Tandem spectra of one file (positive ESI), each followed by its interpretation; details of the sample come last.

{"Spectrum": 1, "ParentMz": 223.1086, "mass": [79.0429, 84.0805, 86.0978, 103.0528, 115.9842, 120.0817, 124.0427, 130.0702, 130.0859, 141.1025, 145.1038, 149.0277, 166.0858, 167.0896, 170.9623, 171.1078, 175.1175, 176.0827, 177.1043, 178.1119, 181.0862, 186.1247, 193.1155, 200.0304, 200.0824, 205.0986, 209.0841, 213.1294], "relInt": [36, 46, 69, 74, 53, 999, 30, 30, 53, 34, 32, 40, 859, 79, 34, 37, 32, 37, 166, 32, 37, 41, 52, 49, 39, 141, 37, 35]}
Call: [M+H]+ of C11H14N2O3; probably Glycyl-phenylalanine, NCC(=O)NC(Cc1ccccc1)C(=O)O or a near isomer. Likely class: Carboxylic acids and derivatives. (p = 0.89). tR 0.6 min.
Possible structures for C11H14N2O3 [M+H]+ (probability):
- Glycyl-phenylalanine, NCC(=O)NC(Cc1ccccc1)C(=O)O (89%)
- none of these (11%)
Assigned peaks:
- 84.0805 = C5H10N+ (loss of C6H5NO3)
- 86.0978 = C5H12N+ (loss of C6H3NO3)
- 120.0817 = C8H10N+ (loss of C3H5NO3)
- 130.0859 = C6H12NO2+ (loss of C5H3NO)
- 166.0858 = C9H12NO2+ (loss of C2H3NO)
- 205.0986 = C11H13N2O2+ (loss of H2O)

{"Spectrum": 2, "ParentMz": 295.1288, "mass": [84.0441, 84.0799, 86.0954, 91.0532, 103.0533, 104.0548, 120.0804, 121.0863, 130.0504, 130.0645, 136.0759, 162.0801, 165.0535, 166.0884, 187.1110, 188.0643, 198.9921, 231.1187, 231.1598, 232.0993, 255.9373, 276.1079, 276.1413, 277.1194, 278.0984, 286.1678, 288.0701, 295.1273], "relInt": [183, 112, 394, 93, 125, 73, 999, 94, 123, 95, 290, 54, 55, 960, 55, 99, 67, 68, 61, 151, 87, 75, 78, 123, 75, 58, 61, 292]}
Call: Tentatively Glutamylphenylalanine, NC(CCC(=O)NC(Cc1ccccc1)C(=O)O)C(=O)O (C14H18N2O5, [M+H]+). Likely class: Carboxylic acids and derivatives. (p = 0.56). tR 0.7 min.
Possible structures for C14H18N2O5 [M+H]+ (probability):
- Glutamylphenylalanine, NC(CCC(=O)NC(Cc1ccccc1)C(=O)O)C(=O)O (56%)
- none of these (44%)
Assigned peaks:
- 84.0441 = C4H6NO+
- 84.0799 = C5H10N+
- 86.0954 = C5H12N+
- 91.0532 = C7H7+
- 103.0533 = C8H7+ (loss of C6H12N2O5)
- 120.0804 = C8H10N+ (loss of C6H9NO5)
- 130.0504 = C5H8NO3+ (loss of C9H11NO2)
- 130.0645 = C9H8N+ (loss of C5H11NO5)
- 136.0759 = C8H10NO+ (loss of C6H9NO4)
- 165.0535 = C9H9O3+ (loss of C5H10N2O2)
- 187.1110 = C13H15O+ (loss of CH4N2O4)
- 277.1194 = C14H17N2O4+ (loss of H2O)
- 295.1273 = precursor

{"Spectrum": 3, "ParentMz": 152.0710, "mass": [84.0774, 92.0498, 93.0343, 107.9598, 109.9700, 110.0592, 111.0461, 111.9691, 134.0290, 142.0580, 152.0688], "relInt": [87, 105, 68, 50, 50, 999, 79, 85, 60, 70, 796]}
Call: Precursor loses C2H4O2 to 92.0498. Formula candidates: C8H10NO2+ 0.82. If right, neutral C8H9NO2, [M+H]+. Under C8H10NO2+: peaks explained: 110.0592 C6H8NO+, 93.0343 C6H5O+, 92.0498 C6H6N+. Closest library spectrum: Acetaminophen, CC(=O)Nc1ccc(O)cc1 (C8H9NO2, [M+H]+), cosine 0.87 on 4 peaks; too weak to name it. tR 0.7 min.

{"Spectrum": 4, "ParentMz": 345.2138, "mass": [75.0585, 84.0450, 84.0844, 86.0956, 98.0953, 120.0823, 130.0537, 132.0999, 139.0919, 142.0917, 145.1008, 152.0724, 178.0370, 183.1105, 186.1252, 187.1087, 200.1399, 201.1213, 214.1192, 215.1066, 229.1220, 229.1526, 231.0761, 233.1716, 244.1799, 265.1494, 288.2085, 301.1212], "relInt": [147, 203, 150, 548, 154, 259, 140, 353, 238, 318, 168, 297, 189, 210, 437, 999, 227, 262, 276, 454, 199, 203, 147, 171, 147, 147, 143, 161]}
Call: Fragments with one fitting formula: 98.0953 C6H12N+, 86.0956 C5H12N+, 84.0450 C4H6NO+. No formula scored well. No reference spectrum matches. tR 0.8 min.

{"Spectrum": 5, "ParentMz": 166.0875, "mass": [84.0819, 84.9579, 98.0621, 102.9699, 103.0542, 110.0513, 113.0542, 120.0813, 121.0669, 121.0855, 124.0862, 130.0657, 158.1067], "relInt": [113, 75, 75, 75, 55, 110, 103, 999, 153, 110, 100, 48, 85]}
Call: Likely formula C9H11NO2 ([M+H]+, ion C9H12NO2+). (p = 0.89). tR 1.2 min.
Possible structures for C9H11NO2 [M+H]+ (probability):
- Phenylalanine, NC(Cc1ccccc1)C(=O)O (7%)
- Atrolactamide, CC(O)(C(N)=O)c1ccccc1 (3%)
- none of these (90%)
Assigned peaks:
- 84.0819 = C5H10N+ (loss of C4H2O2)
- 103.0542 = C8H7+ (loss of CH5NO2)
- 120.0813 = C8H10N+ (loss of CH2O2)
- 130.0657 = C9H8N+ (loss of 2 H2O)

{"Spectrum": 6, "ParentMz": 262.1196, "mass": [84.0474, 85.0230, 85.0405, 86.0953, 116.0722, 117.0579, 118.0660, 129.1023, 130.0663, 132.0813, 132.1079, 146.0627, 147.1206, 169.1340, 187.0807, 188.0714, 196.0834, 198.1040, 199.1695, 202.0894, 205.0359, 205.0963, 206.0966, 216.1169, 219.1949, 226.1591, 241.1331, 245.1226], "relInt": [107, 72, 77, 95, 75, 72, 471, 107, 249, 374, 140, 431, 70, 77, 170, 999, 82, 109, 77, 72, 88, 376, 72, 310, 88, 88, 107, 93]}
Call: [M+H]+ of C13H15N3O3; probably Glycyl-tryptophan, NCC(=O)NC(Cc1c[nH]c2ccccc12)C(=O)O or a near isomer. Likely class: Carboxylic acids and derivatives. (p = 0.70). tR 1.2 min.
Possible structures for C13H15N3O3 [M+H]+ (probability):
- Glycyl-tryptophan, NCC(=O)NC(Cc1c[nH]c2ccccc12)C(=O)O (70%)
- 3-(1H-indol-3-yl)-2-(methylcarbamoylamino)propanoic acid, CNC(=O)NC(Cc1c[nH]c2ccccc12)C(=O)O (4%)
- none of these (26%)
Assigned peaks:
- 85.0405 = C3H5N2O+ (loss of C10H11NO2)
- 86.0953 = C5H12N+ (loss of C8H4N2O3)
- 118.0660 = C8H8N+ (loss of C5H8N2O3)
- 130.0663 = C9H8N+ (loss of C4H8N2O3)
- 132.0813 = C9H10N+ (loss of C4H6N2O3)
- 188.0714 = C11H10NO2+ (loss of C2H6N2O)
- 198.1040 = C12H12N3+ (loss of CH2O2 + H2O)
- 205.0963 = C11H13N2O2+ (loss of C2H3NO)

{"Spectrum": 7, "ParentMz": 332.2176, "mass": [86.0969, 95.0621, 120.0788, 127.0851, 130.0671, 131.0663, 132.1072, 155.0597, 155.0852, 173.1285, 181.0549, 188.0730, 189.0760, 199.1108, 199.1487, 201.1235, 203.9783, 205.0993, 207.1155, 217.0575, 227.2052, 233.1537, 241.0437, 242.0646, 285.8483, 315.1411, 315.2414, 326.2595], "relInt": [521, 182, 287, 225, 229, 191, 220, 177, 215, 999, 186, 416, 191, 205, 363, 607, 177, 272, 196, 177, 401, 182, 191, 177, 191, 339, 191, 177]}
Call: Tentative composition C15H30N3O5+. tR 1.3 min.

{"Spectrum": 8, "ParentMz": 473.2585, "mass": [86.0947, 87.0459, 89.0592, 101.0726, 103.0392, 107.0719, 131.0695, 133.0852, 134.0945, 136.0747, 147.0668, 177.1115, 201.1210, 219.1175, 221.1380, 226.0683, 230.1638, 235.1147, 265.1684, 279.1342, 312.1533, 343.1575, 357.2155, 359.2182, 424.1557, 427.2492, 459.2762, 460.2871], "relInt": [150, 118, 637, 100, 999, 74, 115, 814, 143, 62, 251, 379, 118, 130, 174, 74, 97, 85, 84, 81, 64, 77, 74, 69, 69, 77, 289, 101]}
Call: Fragments with one fitting formula: 103.0392 C4H7O3+, 89.0592 C4H9O2+. No formula scored well. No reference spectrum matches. tR 1.4 min.

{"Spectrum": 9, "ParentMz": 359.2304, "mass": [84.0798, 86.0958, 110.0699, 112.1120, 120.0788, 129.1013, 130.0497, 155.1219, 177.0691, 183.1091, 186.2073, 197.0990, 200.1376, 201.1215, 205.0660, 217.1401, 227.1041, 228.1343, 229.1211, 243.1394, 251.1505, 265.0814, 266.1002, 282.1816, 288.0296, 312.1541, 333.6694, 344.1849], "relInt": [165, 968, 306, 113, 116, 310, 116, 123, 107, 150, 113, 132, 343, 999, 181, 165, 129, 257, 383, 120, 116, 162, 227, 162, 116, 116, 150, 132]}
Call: Fragments with one fitting formula: 130.0497 C5H8NO3+, 112.1120 C7H14N+, 86.0958 C5H12N+, 84.0798 C5H10N+. No formula scored well. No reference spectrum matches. tR 1.5 min.

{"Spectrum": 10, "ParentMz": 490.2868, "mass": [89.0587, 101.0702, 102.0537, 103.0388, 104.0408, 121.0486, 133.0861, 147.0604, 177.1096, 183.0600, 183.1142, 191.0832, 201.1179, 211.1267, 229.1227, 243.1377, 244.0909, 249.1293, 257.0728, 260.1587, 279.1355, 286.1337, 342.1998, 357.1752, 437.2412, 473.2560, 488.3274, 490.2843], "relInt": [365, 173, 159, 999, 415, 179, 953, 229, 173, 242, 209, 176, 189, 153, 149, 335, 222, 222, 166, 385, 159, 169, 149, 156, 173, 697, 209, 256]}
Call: Tentative composition C20H44NO12+. This ion alone may not settle the call. tR 1.5 min.

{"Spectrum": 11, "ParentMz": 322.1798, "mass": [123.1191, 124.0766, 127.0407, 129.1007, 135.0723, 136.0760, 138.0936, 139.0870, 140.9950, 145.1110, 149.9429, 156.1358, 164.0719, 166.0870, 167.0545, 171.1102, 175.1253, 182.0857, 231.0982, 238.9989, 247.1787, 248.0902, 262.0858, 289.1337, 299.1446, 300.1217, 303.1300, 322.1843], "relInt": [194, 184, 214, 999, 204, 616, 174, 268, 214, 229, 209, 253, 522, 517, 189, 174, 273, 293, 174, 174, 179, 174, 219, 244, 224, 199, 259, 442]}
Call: Fragments with one fitting formula: 124.0766 C7H10NO+. No formula scored well. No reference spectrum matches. tR 1.6 min.

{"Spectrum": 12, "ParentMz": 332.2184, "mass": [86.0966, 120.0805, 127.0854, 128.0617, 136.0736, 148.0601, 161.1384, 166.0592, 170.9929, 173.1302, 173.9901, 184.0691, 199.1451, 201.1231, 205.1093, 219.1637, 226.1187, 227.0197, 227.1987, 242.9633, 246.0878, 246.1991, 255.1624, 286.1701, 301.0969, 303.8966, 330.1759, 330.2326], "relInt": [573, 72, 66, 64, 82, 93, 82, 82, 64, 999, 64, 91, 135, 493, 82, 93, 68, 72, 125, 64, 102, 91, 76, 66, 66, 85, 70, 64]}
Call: Tentative composition C15H30N3O5+. (p = 0.53). tR 1.7 min.
Possible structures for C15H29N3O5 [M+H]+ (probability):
- Ser-Ile-Ile, CCC(C)C(NC(=O)C(NC(=O)C(N)CO)C(C)CC)C(=O)O (10%)
- Ser-Leu-Leu, CC(C)CC(NC(=O)C(CC(C)C)NC(=O)C(N)CO)C(=O)O (8%)
- Thr-Val-Leu, CC(C)CC(NC(=O)C(NC(=O)C(N)C(C)O)C(C)C)C(=O)O (7%)
- Ser-Ile-Leu, CCC(C)C(NC(=O)C(N)CO)C(=O)NC(CC(C)C)C(=O)O (6%)
- Leu-Ser-Ile, CCC(C)C(NC(=O)C(CO)NC(=O)C(N)CC(C)C)C(=O)O (3%)
- none of these (66%)
Assigned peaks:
- 86.0966 = C5H12N+
- 120.0805 = C8H10N+
- 127.0854 = C6H11N2O+
- 148.0601 = C5H10NO4+ (loss of C10H20N2O)
- 199.1451 = C10H19N2O2+ (loss of C5H11NO3)
- 201.1231 = C9H17N2O3+ (loss of C6H13NO2)

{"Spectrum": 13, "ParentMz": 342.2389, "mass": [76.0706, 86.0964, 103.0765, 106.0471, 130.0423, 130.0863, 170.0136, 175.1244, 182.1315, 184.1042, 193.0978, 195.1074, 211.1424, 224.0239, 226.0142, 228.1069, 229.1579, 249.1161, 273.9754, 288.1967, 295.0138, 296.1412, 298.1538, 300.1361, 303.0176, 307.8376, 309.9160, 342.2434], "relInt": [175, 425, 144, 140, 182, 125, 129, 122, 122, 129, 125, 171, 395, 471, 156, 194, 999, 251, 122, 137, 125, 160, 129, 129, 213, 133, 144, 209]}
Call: Likely formula C17H31N3O4 ([M+H]+, ion C17H32N3O4+). Some main peaks are unassigned, so the spectrum may be mixed. tR 1.7 min.

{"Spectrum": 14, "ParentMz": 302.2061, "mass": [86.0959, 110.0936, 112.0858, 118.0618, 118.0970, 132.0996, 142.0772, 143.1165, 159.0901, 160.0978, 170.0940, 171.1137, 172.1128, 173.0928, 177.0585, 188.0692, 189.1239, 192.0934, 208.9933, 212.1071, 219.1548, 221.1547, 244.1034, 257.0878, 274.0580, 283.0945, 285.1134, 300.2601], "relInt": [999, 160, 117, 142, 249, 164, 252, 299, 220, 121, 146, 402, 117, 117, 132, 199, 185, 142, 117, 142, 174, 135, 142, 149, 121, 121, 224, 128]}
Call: Tentative composition C14H28N3O4+. A better scan would help confirm this. tR 1.8 min.

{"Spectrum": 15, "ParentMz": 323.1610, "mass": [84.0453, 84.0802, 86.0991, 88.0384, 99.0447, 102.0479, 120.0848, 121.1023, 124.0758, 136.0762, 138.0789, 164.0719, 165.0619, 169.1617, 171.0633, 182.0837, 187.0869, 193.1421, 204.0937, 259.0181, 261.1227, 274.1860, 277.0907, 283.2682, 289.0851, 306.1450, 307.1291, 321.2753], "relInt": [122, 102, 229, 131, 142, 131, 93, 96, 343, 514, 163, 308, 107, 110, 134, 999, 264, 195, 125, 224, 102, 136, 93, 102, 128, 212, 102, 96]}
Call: Tentative composition C16H23N2O5+. tR 1.8 min.

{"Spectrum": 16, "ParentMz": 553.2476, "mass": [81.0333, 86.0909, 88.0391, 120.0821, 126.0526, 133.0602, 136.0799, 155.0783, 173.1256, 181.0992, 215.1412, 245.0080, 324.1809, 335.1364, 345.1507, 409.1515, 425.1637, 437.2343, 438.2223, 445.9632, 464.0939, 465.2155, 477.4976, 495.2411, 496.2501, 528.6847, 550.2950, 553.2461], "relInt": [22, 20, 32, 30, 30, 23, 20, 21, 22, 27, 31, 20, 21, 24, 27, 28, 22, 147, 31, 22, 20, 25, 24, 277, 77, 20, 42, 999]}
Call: Fragments with one fitting formula: 120.0821 C8H10N+, 88.0391 C3H6NO2+. No formula scored well. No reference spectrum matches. tR 2.2 min.

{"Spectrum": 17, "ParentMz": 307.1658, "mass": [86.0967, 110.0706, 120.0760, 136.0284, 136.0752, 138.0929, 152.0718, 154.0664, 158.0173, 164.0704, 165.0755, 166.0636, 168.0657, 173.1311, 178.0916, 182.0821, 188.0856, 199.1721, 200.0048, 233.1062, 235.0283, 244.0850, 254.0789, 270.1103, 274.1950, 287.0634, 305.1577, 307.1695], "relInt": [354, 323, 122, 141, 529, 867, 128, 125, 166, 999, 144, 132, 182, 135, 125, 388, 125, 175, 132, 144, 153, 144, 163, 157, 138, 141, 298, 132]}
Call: Tentative composition C16H23N2O4+. Some main peaks are unassigned, so the spectrum may be mixed. tR 2.2 min.

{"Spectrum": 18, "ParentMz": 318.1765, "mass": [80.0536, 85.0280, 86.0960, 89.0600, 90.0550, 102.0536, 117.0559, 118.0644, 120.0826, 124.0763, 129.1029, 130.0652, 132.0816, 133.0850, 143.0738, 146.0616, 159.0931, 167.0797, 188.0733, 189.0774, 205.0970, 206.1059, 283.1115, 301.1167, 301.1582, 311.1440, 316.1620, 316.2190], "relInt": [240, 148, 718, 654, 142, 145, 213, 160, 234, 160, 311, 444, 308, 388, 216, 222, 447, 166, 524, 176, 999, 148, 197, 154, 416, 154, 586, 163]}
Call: Fragments with one fitting formula: 132.0816 C9H10N+, 90.0550 C3H8NO2+, 89.0600 C4H9O2+, 86.0960 C5H12N+. No formula scored well. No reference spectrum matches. tR 2.3 min.

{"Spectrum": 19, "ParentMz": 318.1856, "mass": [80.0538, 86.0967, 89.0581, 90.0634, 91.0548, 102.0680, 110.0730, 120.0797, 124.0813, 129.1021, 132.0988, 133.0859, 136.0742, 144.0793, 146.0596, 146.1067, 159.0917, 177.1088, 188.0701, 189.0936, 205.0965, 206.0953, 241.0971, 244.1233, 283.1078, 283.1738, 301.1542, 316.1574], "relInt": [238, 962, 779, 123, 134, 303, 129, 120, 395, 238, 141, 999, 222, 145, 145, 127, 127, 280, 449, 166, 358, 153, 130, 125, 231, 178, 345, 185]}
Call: Fragments with one fitting formula: 91.0548 C7H7+, 86.0967 C5H12N+. No formula scored well. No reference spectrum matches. tR 2.4 min.

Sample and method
Source: Homo sapiens
Mass spectrometer: maXis
Material: feces (swab extract)
Method: RP C18 LC-MS/MS positive, maXis qTOF
Extract: 90% ethanol
Dataset: AMG 500 antibiotics 09222016
